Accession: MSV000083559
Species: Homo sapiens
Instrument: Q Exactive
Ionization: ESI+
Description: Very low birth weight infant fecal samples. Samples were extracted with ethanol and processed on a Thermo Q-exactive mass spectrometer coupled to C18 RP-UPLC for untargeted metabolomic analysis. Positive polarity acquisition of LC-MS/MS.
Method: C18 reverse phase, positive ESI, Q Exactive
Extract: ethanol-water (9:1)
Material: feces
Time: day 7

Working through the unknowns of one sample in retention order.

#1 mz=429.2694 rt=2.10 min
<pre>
  59.050 34 [C3H7O+]
  87.044 100 [C4H7O2+]
  89.060 48 [C4H9O2+]
  103.075 31 [C5H11O2+]
  131.070 3
  133.086 26 [C6H13O3+]
  147.102 8 [C7H15O3+]
  177.112 5 [C8H17O4+]
  219.123 2
  413.238 3
</pre>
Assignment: [M+H]+ of C19H40O10; best candidate, uncertain: nonaethylene glycol monomethyl ether, COCCOCCOCCOCCOCCOCCOCCOCCOCCO. Likely class: Organooxygen compounds. Estimated probability 0.53.
Structure candidates for C19H40O10 [M+H]+, most likely first: nonaethylene glycol monomethyl ether, COCCOCCOCCOCCOCCOCCOCCOCCOCCO, p=53% | not listed, p=47%

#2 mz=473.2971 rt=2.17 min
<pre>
  59.050 12 [C3H7O+]
  87.044 100 [C4H7O2+]
  89.060 40 [C4H9O2+]
  103.075 11 [C5H11O2+]
  131.070 3
  133.086 22 [C6H13O3+]
  147.102 3
  177.112 4 [C8H17O4+]
  219.123 2
  457.265 2
</pre>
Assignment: [M+H]+ of C21H44O11; best candidate, uncertain: COCCOCCOCCOCCOCCOCCOCCOCCOCCOCCO. Estimated probability 0.64.
Structure candidates for C21H44O11 [M+H]+, most likely first: COCCOCCOCCOCCOCCOCCOCCOCCOCCOCCO, p=64% | not listed, p=36%

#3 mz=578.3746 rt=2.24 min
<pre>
  59.050 88 [C3H7O+]
  73.065 5 [C4H9O+]
  87.044 12 [C4H7O2+]
  89.060 98 [C4H9O2+]
  103.075 100 [C5H11O2+ (*CCOCCOC)]
  104.079 4
  117.091 5 [C6H13O2+]
  133.086 53 [C6H13O3+]
  147.102 31 [C7H15O3+ (*CCOCCOCCOC)]
  177.112 15 [C8H17O4+]
</pre>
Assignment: Likely COCCOCCOCCOCCOCCOCCOCCOCCOCCOCCOCCOCCO (C25H52O13, [M+NH4]+). Likely class: Organooxygen compounds. Estimated probability 0.73.
Structure candidates for C25H52O13 [M+NH4]+, most likely first: COCCOCCOCCOCCOCCOCCOCCOCCOCCOCCOCCOCCO, p=73% | not listed, p=27%

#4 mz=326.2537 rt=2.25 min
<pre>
  87.081 16 [C5H11O+]
  89.060 100 [C4H9O2+]
  109.065 15 [C7H9O+]
  125.096 12 [C8H13O+]
  131.107 28 [C7H15O2+]
  133.086 57 [C6H13O3+]
  177.112 12 [C8H17O4+]
  281.196 86 [C13H29O6+ loss of C2H7N]
  282.199 12
  326.254 17 [precursor]
</pre>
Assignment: Ion C15H36NO6+, likely [M+NH4]+ of C15H32O6; structure open. Likely class: Organooxygen compounds. Estimated probability 0.88.

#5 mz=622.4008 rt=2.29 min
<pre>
  59.050 92 [C3H7O+]
  73.065 5 [C4H9O+]
  87.044 13 [C4H7O2+]
  89.060 100 [C4H9O2+]
  103.075 97 [C5H11O2+]
  104.079 4
  117.091 6 [C6H13O2+]
  133.086 60 [C6H13O3+]
  147.102 34 [C7H15O3+]
  177.112 15 [C8H17O4+]
</pre>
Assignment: [M+NH4]+ of C27H56O14; best candidate, uncertain: COCCOCCOCCOCCOCCOCCOCCOCCOCCOCCOCCOCCOCCO. Likely class: Organooxygen compounds. Estimated probability 0.65.
Structure candidates for C27H56O14 [M+NH4]+, most likely first: COCCOCCOCCOCCOCCOCCOCCOCCOCCOCCOCCOCCOCCO, p=65% | not listed, p=35%

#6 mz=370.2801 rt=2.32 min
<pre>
  87.081 19 [C5H11O+]
  89.060 100 [C4H9O2+]
  131.107 47 [C7H15O2+]
  133.086 62 [C6H13O3+]
  175.133 18 [C9H19O3+]
  177.112 21 [C8H17O4+]
  283.175 10 [C12H27O7+ loss of C5H13N]
  325.222 81 [C15H33O7+ loss of C2H7N]
  326.225 16
  370.279 36 [precursor]
</pre>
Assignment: Best ion formula, uncertain: C17H40NO7+. Estimated probability 0.59.

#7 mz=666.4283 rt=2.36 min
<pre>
  59.050 82 [C3H7O+]
  73.065 4 [C4H9O+]
  87.044 18 [C4H7O2+]
  89.060 100 [C4H9O2+]
  90.063 4
  103.075 86 [C5H11O2+]
  133.086 59 [C6H13O3+]
  140.068 13
  147.102 31 [C7H15O3+]
  177.112 14 [C8H17O4+]
</pre>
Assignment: [M+NH4]+ of C29H60O15; best candidate, uncertain: COCCOCCOCCOCCOCCOCCOCCOCCOCCOCCOCCOCCOCCOCCO. Likely class: Organooxygen compounds. Estimated probability 0.70.
Structure candidates for C29H60O15 [M+NH4]+, most likely first: COCCOCCOCCOCCOCCOCCOCCOCCOCCOCCOCCOCCOCCOCCO, p=70% | not listed, p=30%

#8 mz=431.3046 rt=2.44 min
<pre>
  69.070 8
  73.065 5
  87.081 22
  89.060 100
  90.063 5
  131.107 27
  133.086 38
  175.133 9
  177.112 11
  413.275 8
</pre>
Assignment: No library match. No confident formula. Small ions: 89.060 C4H9O2+, 69.070 C5H9+. Often a marker: 89.060 (polyethylene glycol unit); isomers are possible.

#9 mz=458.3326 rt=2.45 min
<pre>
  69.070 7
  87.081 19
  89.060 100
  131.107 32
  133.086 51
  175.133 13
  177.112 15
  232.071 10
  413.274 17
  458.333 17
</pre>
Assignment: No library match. No confident formula. Neutral losses: C2H7N to 413.274. Small ions: 89.060 C4H9O2+, 69.070 C5H9+. Often a marker: 89.060 (polyethylene glycol unit); isomers are possible.

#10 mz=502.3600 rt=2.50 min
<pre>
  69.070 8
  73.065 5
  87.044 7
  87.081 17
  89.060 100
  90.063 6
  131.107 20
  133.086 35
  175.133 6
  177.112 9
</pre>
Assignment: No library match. No confident formula. Small ions: 89.060 C4H9O2+, 87.044 C4H7O2+, 69.070 C5H9+. Often a marker: 89.060 (polyethylene glycol unit); isomers are possible.

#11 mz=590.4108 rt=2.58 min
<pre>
  69.070 8 [C5H9+]
  73.065 6 [C4H9O+]
  87.044 8 [C4H7O2+]
  87.081 18 [C5H11O+]
  89.060 100 [C4H9O2+]
  117.091 6 [C6H13O2+]
  131.107 18 [C7H15O2+]
  133.086 34 [C6H13O3+]
  175.133 6 [C9H19O3+]
  177.112 8 [C8H17O4+]
</pre>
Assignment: Ion C27H60NO12+, likely [M+NH4]+ of C27H56O12; structure open. Likely class: Organooxygen compounds. Estimated probability 0.73.
Structure candidates for C27H56O12 [M+NH4]+, most likely first: CC(CO)OCC(C)OCC(C)OCC(C)OCC(C)OCCOCCOCCOCCOCCOCCO (in silico), p=13% | CCC(C)COCCOCCOCCOCCOCCOCCOCCOCCOCCOCCOCCO, p=7% | CCCCCOCCOCCOCCOCCOCCOCCOCCOCCOCCOCCOCCO, p=3% | not listed, p=77%

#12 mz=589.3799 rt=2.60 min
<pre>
  69.070 7 [C5H9+]
  73.065 6 [C4H9O+]
  87.044 10 [C4H7O2+]
  87.081 19 [C5H11O+]
  89.060 100 [C4H9O2+]
  117.091 7 [C6H13O2+]
  131.107 20 [C7H15O2+]
  133.086 36 [C6H13O3+]
  175.133 5 [C9H19O3+]
  177.112 8 [C8H17O4+]
</pre>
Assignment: Best ion formula, uncertain: C27H57O13+. This ion alone may not settle the call. Estimated probability 0.74.

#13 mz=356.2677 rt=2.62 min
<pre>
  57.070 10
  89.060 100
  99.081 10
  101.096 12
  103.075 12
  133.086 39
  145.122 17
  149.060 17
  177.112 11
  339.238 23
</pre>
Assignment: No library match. No confident formula. Small ions: 89.060 C4H9O2+, 57.070 C4H9+. Often a marker: 89.060 (polyethylene glycol unit); isomers are possible.

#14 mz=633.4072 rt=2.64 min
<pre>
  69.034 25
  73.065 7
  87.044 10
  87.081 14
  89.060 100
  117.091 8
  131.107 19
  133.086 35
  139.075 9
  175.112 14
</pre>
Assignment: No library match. No confident formula. Small ions: 89.060 C4H9O2+, 87.044 C4H7O2+. Often a marker: 89.060 (polyethylene glycol unit); isomers are possible.

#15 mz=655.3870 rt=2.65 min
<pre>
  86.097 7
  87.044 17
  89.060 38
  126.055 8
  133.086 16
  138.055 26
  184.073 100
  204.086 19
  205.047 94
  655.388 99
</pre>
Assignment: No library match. No confident formula. Small ions: 89.060 C4H9O2+, 87.044 C4H7O2+, 86.097 C5H12N+. Often a marker: 89.060 (polyethylene glycol unit); isomers are possible.

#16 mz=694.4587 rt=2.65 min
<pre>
  69.070 7 [C5H9+]
  73.065 8 [C4H9O+]
  87.044 12 [C4H7O2+]
  87.081 20 [C5H11O+]
  89.060 100 [C4H9O2+]
  117.091 8 [C6H13O2+]
  131.107 22 [C7H15O2+]
  133.086 38 [C6H13O3+]
  175.133 8 [C9H19O3+]
  177.112 10 [C8H17O4+]
</pre>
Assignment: Best ion formula, uncertain: C31H68NO15+. Estimated probability 0.54.
Structure candidates for C31H64O15 [M+NH4]+, most likely first: CCCOCCOCCOCCOCCOCCOCCOCCOCCOCCOCCOCCOCCOCCOCCO, p=26% | not listed, p=74%

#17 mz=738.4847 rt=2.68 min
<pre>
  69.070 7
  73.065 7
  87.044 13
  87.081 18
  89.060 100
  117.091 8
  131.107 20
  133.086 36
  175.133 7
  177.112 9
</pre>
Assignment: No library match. No confident formula. Small ions: 89.060 C4H9O2+, 87.044 C4H7O2+, 69.070 C5H9+. Often a marker: 89.060 (polyethylene glycol unit); isomers are possible.

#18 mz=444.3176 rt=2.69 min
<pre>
  57.070 10 [C4H9+]
  59.050 9 [C3H7O+]
  73.065 7 [C4H9O+]
  89.060 100 [C4H9O2+]
  101.096 15 [C6H13O+]
  103.075 7 [C5H11O2+]
  133.086 43 [C6H13O3+]
  145.122 20 [C8H17O2+]
  177.112 12 [C8H17O4+]
  427.290 9 [C20H43O9+ loss of NH3]
</pre>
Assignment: [M+NH4]+ of C20H42O9; best candidate, uncertain: CCCCOCCOCCOCCOCCOCCOCCOCCOCCO. Likely class: Organooxygen compounds. Estimated probability 0.62.
Structure candidates for C20H42O9 [M+NH4]+, most likely first: CCCCOCCOCCOCCOCCOCCOCCOCCOCCO, p=62% | not listed, p=38%

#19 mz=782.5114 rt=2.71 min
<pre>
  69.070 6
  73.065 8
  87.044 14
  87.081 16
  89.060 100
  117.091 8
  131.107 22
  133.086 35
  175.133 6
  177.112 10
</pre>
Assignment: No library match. No confident formula. Small ions: 89.060 C4H9O2+, 87.044 C4H7O2+, 69.070 C5H9+. Often a marker: 89.060 (polyethylene glycol unit); isomers are possible.

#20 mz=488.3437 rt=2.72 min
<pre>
  57.070 10 [C4H9+]
  59.050 8 [C3H7O+]
  73.065 7 [C4H9O+]
  89.060 100 [C4H9O2+]
  101.096 13 [C6H13O+]
  103.075 7 [C5H11O2+]
  133.086 43 [C6H13O3+]
  145.122 17 [C8H17O2+]
  177.112 11 [C8H17O4+]
  189.149 7 [C10H21O3+]
</pre>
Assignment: [M+NH4]+ of C22H46O10; best candidate, uncertain: CCCCOCCOCCOCCOCCOCCOCCOCCOCCOCCO. Likely class: Organooxygen compounds. Estimated probability 0.62.
Structure candidates for C22H46O10 [M+NH4]+, most likely first: CCCCOCCOCCOCCOCCOCCOCCOCCOCCOCCO, p=62% | not listed, p=38%

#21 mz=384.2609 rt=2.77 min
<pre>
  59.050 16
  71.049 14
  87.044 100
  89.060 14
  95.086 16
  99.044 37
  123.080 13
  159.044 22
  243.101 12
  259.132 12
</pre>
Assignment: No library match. No confident formula. Small ions: 95.086 C7H11+, 89.060 C4H9O2+, 87.044 C4H7O2+, 59.050 C3H7O+.

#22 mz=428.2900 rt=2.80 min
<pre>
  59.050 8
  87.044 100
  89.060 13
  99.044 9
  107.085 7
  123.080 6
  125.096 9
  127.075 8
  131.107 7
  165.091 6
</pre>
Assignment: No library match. Tentative formulas, best first: C25H38N3O3+ (96% of fragment height). Small ions: 107.085 C8H11+, 89.060 C4H9O2+, 87.044 C4H7O2+, 59.050 C3H7O+.

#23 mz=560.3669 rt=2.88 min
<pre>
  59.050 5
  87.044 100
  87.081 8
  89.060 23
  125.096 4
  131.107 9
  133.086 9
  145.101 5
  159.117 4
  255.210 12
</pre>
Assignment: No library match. No confident formula. Small ions: 89.060 C4H9O2+, 87.044 C4H7O2+, 59.050 C3H7O+. Often a marker: 89.060 (polyethylene glycol unit); isomers are possible.

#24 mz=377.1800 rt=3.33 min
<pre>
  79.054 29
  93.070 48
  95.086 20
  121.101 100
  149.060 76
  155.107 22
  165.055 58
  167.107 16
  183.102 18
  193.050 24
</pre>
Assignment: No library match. No confident formula. Small ions: 121.101 C9H13+, 95.086 C7H11+, 93.070 C7H9+, 79.054 C6H7+.

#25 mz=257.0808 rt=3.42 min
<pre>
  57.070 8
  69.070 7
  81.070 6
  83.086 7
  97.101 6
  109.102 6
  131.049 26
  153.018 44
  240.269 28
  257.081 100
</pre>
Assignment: [M+H]+ of C15H12O4; a weak lead is Pinocembrin, O=C1CC(c2ccccc2)Oc2cc(O)cc(O)c21 or something close to it.

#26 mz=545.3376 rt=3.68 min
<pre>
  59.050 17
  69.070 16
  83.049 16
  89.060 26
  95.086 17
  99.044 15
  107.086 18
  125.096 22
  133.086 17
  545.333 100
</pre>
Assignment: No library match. No confident formula. Small ions: 107.086 C8H11+, 95.086 C7H11+, 89.060 C4H9O2+, 69.070 C5H9+, 59.050 C3H7O+. Often a marker: 89.060 (polyethylene glycol unit); isomers are possible.

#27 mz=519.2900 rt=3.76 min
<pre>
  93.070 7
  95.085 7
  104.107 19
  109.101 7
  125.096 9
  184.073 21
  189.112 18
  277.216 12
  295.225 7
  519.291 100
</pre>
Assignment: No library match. No confident formula. Small ions: 109.101 C8H13+, 104.107 C5H14NO+, 95.085 C7H11+, 93.070 C7H9+. Often a marker: 104.107 (choline); isomers are possible.

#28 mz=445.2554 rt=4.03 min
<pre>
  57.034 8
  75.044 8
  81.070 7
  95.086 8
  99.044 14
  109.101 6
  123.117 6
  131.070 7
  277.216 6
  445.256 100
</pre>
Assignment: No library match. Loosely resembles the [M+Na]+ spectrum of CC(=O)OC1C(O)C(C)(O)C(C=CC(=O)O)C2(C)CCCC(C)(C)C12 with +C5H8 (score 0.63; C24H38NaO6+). Tentative formulas, best first: C21H37N2O8+ (100% of fragment height); C26H37O6+ (100% of fragment height). Small ions: 123.117 C9H15+, 109.101 C8H13+, 95.086 C7H11+, 81.070 C6H9+, 75.044 C3H7O2+, 57.034 C3H5O+.

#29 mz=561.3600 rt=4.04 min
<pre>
  57.070 7 [C4H9+]
  71.086 6 [C5H11+]
  81.070 10 [C6H9+]
  87.044 9 [C4H7O2+]
  89.060 32 [C4H9O2+]
  95.086 6 [C7H11+]
  133.086 14 [C6H13O3+]
  227.129 8 [C12H19O4+]
  345.206 6
  561.362 100 [precursor]
</pre>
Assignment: Best ion formula, uncertain: C24H53N2O12+. This ion alone may not settle the call. Estimated probability 0.75.

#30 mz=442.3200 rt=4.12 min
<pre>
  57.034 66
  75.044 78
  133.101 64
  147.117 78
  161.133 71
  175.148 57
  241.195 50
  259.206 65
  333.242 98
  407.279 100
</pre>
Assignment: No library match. No confident formula. Small ions: 161.133 C12H17+, 147.117 C11H15+, 133.101 C10H13+, 75.044 C3H7O2+, 57.034 C3H5O+.

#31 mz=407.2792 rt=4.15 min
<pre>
  57.034 97 [C3H5O+]
  75.044 100 [C3H7O2+]
  119.086 42 [C9H11+]
  133.101 47 [C10H13+]
  147.117 44 [C11H15+]
  159.117 62 [C12H15+]
  161.133 54 [C12H17+]
  173.132 46 [C13H17+]
  241.195 43 [C18H25+]
  259.205 44 [C18H27O+]
</pre>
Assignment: Best ion formula, uncertain: C24H39O5+.

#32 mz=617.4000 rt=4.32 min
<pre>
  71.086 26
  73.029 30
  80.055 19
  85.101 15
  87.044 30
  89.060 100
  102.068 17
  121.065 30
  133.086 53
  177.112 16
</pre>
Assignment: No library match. No confident formula. Small ions: 89.060 C4H9O2+, 87.044 C4H7O2+, 85.101 C6H13+, 73.029 C3H5O2+, 71.086 C5H11+. Often a marker: 89.060 (polyethylene glycol unit); isomers are possible.

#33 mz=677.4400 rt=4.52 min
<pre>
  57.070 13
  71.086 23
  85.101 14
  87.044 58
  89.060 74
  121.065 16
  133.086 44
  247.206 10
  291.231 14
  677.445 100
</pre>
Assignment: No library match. No confident formula. Small ions: 89.060 C4H9O2+, 87.044 C4H7O2+, 85.101 C6H13+, 71.086 C5H11+, 57.070 C4H9+. Often a marker: 89.060 (polyethylene glycol unit); isomers are possible.

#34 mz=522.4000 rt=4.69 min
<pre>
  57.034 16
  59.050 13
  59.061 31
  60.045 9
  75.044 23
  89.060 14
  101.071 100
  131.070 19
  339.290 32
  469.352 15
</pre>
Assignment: Best ion formula, uncertain: C27H56NO8+. This ion alone may not settle the call. Some main peaks are unassigned, so the spectrum may be mixed.
